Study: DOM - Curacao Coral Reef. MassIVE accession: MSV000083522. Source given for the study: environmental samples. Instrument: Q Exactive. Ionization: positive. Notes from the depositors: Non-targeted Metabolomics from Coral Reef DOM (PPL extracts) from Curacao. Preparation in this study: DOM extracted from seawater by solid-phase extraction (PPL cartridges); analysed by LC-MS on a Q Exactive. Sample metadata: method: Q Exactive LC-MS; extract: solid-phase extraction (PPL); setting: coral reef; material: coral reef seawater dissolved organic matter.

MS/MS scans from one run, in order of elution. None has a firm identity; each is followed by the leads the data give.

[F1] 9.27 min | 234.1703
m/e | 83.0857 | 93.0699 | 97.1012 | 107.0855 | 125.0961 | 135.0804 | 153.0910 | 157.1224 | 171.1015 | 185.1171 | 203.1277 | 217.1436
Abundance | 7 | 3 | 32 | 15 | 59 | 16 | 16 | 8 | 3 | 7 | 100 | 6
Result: [M+NH4]+ of C11H20O4; best candidate, uncertain: Dimethyl azelate, COC(=O)CCCCCCCC(=O)OC. Likely class: Fatty Acyls.
Assigned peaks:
217.1436 C11H21O4+ loss of NH3
203.1277 C10H19O4+ loss of CH5N
185.1171 C10H17O3+ loss of CH7NO
157.1224 C9H17O2+ loss of C2H7NO2
153.0910 C9H13O2+ loss of C2H11NO2
135.0804 C9H11O+ loss of C2H13NO3
125.0961 C8H13O+
107.0855 C8H11+
97.1012 C7H13+
83.0857 C6H11+
Chance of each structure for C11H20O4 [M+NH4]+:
Dimethyl azelate, COC(=O)CCCCCCCC(=O)OC (0.52)
10-Methoxy-10-oxodecanoic acid, COC(=O)CCCCCCCCC(=O)O (0.06)
none of these (0.42)

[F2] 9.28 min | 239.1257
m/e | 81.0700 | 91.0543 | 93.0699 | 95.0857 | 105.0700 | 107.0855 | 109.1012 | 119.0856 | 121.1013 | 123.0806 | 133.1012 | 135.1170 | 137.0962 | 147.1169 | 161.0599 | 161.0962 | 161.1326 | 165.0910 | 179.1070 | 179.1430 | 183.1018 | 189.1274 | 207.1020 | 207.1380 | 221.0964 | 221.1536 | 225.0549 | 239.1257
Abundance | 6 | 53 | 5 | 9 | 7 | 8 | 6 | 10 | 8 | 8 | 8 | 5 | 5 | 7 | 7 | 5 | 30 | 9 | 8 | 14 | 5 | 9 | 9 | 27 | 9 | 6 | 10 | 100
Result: Ion C11H20NaO4+, likely [M+Na]+ of C11H20O4; structure open.
Assigned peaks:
239.1257 C11H20NaO4+ (precursor)
183.1018 C10H15O3+ loss of CH5NaO
179.1070 C11H15O2+ loss of H5NaO2
165.0910 C10H13O2+ loss of CH7NaO2
161.0962 C11H13O+ loss of H7NaO3
147.1169 C11H15+ loss of H5NaO4
137.0962 C9H13O+
135.1170 C10H15+
133.1012 C10H13+
123.0806 C8H11O+
121.1013 C9H13+
119.0856 C9H11+
109.1012 C8H13+
107.0855 C8H11+
105.0700 C8H9+
95.0857 C7H11+
93.0699 C7H9+
91.0543 C7H7+
81.0700 C6H9+

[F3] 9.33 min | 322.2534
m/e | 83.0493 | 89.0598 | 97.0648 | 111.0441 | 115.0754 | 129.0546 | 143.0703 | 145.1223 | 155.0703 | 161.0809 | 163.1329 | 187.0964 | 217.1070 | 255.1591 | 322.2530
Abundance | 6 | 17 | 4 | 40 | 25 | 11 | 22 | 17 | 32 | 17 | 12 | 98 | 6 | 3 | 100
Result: Low-mass fragments fit 145.1223 C8H17O2+, 115.0754 C6H11O2+, 111.0441 C6H7O2+, 89.0598 C4H9O2+, 83.0493 C5H7O+.

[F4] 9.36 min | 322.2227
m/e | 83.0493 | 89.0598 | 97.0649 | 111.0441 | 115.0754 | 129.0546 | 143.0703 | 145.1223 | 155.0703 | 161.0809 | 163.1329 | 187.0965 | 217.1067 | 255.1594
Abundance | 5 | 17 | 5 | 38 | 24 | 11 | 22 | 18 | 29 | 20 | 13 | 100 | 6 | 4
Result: Composition C15H32NO6+; not identified further.
Assigned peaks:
163.1329 C8H19O3+
161.0809 C7H13O4+
155.0703 C8H11O3+
145.1223 C8H17O2+
143.0703 C7H11O3+
129.0546 C6H9O3+
115.0754 C6H11O2+
111.0441 C6H7O2+
97.0649 C6H9O+
89.0598 C4H9O2+
83.0493 C5H7O+

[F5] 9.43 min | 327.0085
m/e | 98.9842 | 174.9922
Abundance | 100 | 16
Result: Tentative composition C9H19Cl3O4P+.
Chance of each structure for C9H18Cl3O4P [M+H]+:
Tris(2-chloropropyl) phosphate, CC(Cl)COP(=O)(OCC(C)Cl)OCC(C)Cl (0.38)
Tris(1-chloro-2-propyl)phosphate, CC(CCl)OP(=O)(OC(C)CCl)OC(C)CCl (0.17)
bis(1-chloropropan-2-yl) 2-chloropropyl phosphate, CC(Cl)COP(=O)(OC(C)CCl)OC(C)CCl (0.06)
1-chloropropan-2-yl bis(2-chloropropyl) phosphate, CC(Cl)COP(=O)(OCC(C)Cl)OC(C)CCl (0.04)
Tris(3-chloropropyl) phosphate, O=P(OCCCCl)(OCCCCl)OCCCCl (0.04)
none of these (0.31)

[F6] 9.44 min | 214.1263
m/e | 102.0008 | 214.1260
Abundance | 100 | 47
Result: [M+H]+ of C11H19NOS, probably Octhilinone, CCCCCCCCn1sccc1=O. This scan alone may not settle the call.
Assigned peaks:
214.1260 C11H20NOS+ (precursor)
102.0008 C3H4NOS+
Chance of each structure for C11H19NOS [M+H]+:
Octhilinone, CCCCCCCCn1sccc1=O (0.88)
none of these (0.12)

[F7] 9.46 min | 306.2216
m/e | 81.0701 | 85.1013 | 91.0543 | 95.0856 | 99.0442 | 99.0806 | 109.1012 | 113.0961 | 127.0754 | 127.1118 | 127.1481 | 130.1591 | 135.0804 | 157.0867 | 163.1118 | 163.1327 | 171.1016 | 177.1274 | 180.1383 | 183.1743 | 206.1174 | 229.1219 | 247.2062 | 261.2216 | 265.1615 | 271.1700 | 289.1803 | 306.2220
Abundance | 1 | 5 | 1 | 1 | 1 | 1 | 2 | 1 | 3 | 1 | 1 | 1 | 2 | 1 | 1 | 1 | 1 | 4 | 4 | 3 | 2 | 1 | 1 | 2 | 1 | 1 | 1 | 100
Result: Low-mass fragments fit 130.1591 C8H20N+, 127.1481 C9H19+, 127.1118 C8H15O+, 113.0961 C7H13O+, 109.1012 C8H13+, 99.0806 C6H11O+, 99.0442 C5H7O2+, 95.0856 C7H11+, 91.0543 C7H7+, 85.1013 C6H13+, 81.0701 C6H9+.

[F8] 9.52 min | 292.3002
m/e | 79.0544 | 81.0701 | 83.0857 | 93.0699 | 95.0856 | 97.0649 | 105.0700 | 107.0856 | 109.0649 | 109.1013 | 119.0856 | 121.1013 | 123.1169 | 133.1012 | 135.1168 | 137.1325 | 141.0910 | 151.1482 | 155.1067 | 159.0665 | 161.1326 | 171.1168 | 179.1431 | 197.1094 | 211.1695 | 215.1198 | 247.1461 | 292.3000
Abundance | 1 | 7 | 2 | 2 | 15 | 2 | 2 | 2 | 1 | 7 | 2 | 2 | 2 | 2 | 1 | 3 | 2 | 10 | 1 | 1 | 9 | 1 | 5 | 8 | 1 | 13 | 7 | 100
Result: Tentative composition C20H38N+.
Assigned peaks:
292.3000 C20H38N+ (precursor)
151.1482 C11H19+
137.1325 C10H17+
135.1168 C10H15+
133.1012 C10H13+
123.1169 C9H15+
121.1013 C9H13+
119.0856 C9H11+
109.1013 C8H13+
107.0856 C8H11+
105.0700 C8H9+
95.0856 C7H11+
93.0699 C7H9+
83.0857 C6H11+
81.0701 C6H9+
79.0544 C6H7+

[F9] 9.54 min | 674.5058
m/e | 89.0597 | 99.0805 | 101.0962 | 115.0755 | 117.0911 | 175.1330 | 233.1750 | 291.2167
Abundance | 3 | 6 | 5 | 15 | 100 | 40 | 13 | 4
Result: [M+NH4]+ of C33H68O12, probably PPG (11), CC(O)COC(C)COC(C)COC(C)COC(C)COC(C)COC(C)COC(C)COC(C)COC(C)COC(C)CO.
Assigned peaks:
291.2167 C15H31O5+
233.1750 C12H25O4+
175.1330 C9H19O3+
117.0911 C6H13O2+
115.0755 C6H11O2+
101.0962 C6H13O+
99.0805 C6H11O+
Chance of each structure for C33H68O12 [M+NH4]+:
PPG (11), CC(O)COC(C)COC(C)COC(C)COC(C)COC(C)COC(C)COC(C)COC(C)COC(C)COC(C)CO (0.71)
none of these (0.29)

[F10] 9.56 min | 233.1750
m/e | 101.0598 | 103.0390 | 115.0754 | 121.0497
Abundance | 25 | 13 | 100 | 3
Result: Ion C12H25O4+, likely [M+H]+ of C12H24O4; structure open.
Assigned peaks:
115.0754 C6H11O2+
103.0390 C4H7O3+
101.0598 C5H9O2+

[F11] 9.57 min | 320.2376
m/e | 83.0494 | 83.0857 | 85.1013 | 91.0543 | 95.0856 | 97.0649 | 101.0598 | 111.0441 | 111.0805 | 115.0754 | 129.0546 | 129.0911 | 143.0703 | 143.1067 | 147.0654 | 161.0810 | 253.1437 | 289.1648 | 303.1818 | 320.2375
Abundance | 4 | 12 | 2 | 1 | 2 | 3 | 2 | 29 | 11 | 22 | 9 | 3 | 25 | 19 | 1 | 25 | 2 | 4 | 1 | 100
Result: Low-mass fragments fit 143.1067 C8H15O2+, 129.0911 C7H13O2+, 115.0754 C6H11O2+, 111.0805 C7H11O+, 111.0441 C6H7O2+, 101.0598 C5H9O2+, 97.0649 C6H9O+, 95.0856 C7H11+, 85.1013 C6H13+, 83.0857 C6H11+, 83.0494 C5H7O+.

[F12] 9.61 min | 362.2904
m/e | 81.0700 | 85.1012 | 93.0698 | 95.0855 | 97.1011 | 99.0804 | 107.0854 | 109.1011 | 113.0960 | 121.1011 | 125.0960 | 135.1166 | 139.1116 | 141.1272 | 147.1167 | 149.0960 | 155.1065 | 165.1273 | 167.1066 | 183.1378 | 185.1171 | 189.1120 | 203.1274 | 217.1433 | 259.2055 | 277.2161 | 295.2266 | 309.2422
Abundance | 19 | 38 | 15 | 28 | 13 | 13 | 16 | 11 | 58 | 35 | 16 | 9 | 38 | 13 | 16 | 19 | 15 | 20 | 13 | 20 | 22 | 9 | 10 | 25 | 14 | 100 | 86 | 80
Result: Tentatively the lipid FA 18:1;O3 methyl ester (C19H36O5, [M+NH4]+).
Assigned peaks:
309.2422 C19H33O3+ loss of 2 H2O + NH3
295.2266 C18H31O3+ loss of CH9NO2
277.2161 C18H29O2+ loss of CH11NO3
259.2055 C18H27O+
217.1433 C11H21O4+
203.1274 C10H19O4+
189.1120 C9H17O4+
185.1171 C10H17O3+
183.1378 C11H19O2+
167.1066 C10H15O2+
165.1273 C11H17O+
155.1065 C9H15O2+
149.0960 C10H13O+
147.1167 C11H15+
141.1272 C9H17O+
139.1116 C9H15O+
135.1166 C10H15+
125.0960 C8H13O+
121.1011 C9H13+
113.0960 C7H13O+
109.1011 C8H13+
107.0854 C8H11+
99.0804 C6H11O+
97.1011 C7H13+
95.0855 C7H11+
93.0698 C7H9+
85.1012 C6H13+
81.0700 C6H9+

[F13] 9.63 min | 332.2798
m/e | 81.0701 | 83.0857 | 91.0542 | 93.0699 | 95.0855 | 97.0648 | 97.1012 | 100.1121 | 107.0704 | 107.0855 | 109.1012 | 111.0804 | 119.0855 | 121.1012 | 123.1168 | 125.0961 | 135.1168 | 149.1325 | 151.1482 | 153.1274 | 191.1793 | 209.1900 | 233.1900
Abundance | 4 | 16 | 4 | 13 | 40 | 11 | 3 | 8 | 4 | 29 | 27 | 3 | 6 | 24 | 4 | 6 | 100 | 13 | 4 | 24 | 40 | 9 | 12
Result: Ion C18H38NO4+, likely [M+NH4]+ of C18H34O4; structure open.
Assigned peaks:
233.1900 C16H25O+ loss of C2H13NO3
153.1274 C10H17O+
149.1325 C11H17+
135.1168 C10H15+
125.0961 C8H13O+
121.1012 C9H13+
119.0855 C9H11+
109.1012 C8H13+
107.0855 C8H11+
107.0704 C4H11O3+
97.0648 C6H9O+
95.0855 C7H11+
93.0699 C7H9+
83.0857 C6H11+
81.0701 C6H9+
Chance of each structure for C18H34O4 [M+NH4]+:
CC(C)CC(C)(C#CC(C)(CC(C)C)OCCO)OCCO (0.29)
none of these (0.71)

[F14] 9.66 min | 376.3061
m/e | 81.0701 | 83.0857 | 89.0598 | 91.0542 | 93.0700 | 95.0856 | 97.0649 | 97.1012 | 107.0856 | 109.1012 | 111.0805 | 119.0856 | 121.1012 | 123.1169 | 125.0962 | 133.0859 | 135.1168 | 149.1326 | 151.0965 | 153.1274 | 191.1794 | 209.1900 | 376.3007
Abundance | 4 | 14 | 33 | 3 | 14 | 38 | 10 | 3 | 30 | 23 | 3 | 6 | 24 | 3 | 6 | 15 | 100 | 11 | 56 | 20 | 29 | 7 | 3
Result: Ion C20H42NO5+, likely [M+NH4]+ of C20H38O5; structure open.
Assigned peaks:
191.1794 C14H23+
153.1274 C10H17O+
151.0965 C6H15O4+
149.1326 C11H17+
135.1168 C10H15+
125.0962 C8H13O+
121.1012 C9H13+
119.0856 C9H11+
109.1012 C8H13+
107.0856 C8H11+
97.0649 C6H9O+
95.0856 C7H11+
93.0700 C7H9+
83.0857 C6H11+

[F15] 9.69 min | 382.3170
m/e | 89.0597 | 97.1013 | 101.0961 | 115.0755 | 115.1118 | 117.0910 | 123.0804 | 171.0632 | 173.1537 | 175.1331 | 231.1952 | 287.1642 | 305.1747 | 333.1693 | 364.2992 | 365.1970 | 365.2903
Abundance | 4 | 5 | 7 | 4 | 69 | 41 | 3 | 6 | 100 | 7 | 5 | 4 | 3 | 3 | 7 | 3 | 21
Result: Precursor loses NH3 to 365.2903. Low-mass fragments fit 173.1537 C10H21O2+, 117.0910 C6H13O2+, 115.1118 C7H15O+, 101.0961 C6H13O+.

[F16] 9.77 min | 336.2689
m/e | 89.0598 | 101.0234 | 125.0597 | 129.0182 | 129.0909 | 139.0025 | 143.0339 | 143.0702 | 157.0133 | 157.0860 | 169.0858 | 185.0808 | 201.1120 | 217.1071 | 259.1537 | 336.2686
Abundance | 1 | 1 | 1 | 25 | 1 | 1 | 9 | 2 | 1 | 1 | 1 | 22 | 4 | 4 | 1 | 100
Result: Low-mass fragments fit 129.0182 C5H5O4+, 125.0597 C7H9O2+.

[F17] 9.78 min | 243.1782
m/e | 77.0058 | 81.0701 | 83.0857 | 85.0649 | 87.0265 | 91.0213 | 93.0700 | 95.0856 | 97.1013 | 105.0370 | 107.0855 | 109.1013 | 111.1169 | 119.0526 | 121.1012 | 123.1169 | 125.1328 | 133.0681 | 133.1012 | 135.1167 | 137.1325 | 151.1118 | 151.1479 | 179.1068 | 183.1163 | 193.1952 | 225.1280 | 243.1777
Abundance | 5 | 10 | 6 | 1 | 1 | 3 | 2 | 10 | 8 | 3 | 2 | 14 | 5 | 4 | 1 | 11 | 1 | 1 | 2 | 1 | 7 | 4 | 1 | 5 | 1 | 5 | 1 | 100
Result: Ion C14H27OS+, likely [M+H]+ of C14H26OS; structure open.
Assigned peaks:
243.1777 C14H27OS+ (precursor)
193.1952 C14H25+ loss of H2OS
151.1479 C11H19+ loss of C3H8OS
151.1118 C10H15O+ loss of C4H12S
137.1325 C10H17+
135.1167 C10H15+
133.1012 C10H13+
133.0681 C6H13OS+
125.1328 C9H17+
123.1169 C9H15+
121.1012 C9H13+
119.0526 C5H11OS+
111.1169 C8H15+
109.1013 C8H13+
107.0855 C8H11+
105.0370 C4H9OS+
97.1013 C7H13+
95.0856 C7H11+
93.0700 C7H9+
91.0213 C3H7OS+
87.0265 C4H7S+
85.0649 C5H9O+
83.0857 C6H11+
81.0701 C6H9+
77.0058 C2H5OS+

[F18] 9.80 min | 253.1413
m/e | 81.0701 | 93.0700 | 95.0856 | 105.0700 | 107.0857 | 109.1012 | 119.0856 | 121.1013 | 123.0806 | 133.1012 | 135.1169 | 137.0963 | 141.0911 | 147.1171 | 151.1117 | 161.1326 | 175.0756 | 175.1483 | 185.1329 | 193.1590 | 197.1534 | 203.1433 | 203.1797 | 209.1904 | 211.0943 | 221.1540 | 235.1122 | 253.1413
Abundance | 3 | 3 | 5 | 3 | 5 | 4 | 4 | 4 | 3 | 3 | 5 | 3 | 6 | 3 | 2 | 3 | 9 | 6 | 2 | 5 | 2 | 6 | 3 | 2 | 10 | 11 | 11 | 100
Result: Tentative composition C12H22NaO4+. This scan alone may not settle the call.
Assigned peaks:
253.1413 C12H22NaO4+ (precursor)
211.0943 C9H16NaO4+ loss of C3H6
161.1326 C12H17+ loss of H5NaO4
151.1117 C10H15O+
147.1171 C11H15+
141.0911 C8H13O2+
137.0963 C9H13O+
135.1169 C10H15+
133.1012 C10H13+
123.0806 C8H11O+
121.1013 C9H13+
119.0856 C9H11+
109.1012 C8H13+
107.0857 C8H11+
105.0700 C8H9+
95.0856 C7H11+
93.0700 C7H9+
81.0701 C6H9+

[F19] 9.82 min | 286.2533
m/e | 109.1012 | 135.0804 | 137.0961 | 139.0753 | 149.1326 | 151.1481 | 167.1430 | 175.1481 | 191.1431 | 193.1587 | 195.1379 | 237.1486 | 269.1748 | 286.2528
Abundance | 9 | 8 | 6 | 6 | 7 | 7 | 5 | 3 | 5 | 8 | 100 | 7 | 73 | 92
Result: Low-mass fragments fit 151.1481 C11H19+, 149.1326 C11H17+, 109.1012 C8H13+.
